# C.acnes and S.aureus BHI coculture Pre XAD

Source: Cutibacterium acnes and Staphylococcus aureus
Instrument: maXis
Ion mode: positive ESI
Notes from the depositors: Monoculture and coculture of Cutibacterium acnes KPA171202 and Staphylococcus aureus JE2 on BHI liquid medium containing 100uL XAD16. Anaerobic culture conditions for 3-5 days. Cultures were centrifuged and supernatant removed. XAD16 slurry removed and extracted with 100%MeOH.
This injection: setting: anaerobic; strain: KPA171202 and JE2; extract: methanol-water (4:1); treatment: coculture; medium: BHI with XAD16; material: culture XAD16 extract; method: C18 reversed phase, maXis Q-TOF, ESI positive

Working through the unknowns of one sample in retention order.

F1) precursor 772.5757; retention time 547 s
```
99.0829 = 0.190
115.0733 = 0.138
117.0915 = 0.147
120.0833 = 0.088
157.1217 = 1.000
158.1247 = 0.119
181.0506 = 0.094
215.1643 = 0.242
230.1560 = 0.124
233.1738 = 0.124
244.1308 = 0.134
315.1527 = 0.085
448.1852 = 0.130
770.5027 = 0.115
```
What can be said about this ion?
Small ions: 117.0915 C6H13O2+.

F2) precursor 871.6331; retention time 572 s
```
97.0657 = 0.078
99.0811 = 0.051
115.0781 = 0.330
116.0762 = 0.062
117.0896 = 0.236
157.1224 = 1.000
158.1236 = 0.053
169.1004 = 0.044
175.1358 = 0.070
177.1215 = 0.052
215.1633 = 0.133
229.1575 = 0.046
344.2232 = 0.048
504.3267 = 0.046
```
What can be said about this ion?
Small ions: 99.0811 C6H11O+, 97.0657 C6H9O+.

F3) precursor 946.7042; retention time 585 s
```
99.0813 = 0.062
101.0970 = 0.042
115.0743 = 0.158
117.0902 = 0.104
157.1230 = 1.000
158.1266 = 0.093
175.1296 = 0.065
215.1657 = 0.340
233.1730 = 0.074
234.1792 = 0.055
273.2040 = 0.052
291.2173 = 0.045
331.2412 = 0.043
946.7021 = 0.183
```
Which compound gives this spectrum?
Small ions: 157.1230 C9H17O2+, 99.0813 C6H11O+.

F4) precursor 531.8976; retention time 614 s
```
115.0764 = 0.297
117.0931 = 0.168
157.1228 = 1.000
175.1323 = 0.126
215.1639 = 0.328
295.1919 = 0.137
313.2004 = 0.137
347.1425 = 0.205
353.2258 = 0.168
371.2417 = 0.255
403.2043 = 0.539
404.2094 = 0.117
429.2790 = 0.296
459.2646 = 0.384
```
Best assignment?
Small ions: 157.1228 C9H17O2+, 115.0764 C6H11O2+.

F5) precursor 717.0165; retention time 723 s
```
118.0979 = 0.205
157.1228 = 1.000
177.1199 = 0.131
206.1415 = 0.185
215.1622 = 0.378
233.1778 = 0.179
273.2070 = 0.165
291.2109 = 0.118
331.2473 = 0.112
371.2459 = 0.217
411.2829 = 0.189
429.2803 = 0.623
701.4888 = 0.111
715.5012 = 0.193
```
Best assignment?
Small ions: 157.1228 C9H17O2+, 118.0979 C4H12N3O+.
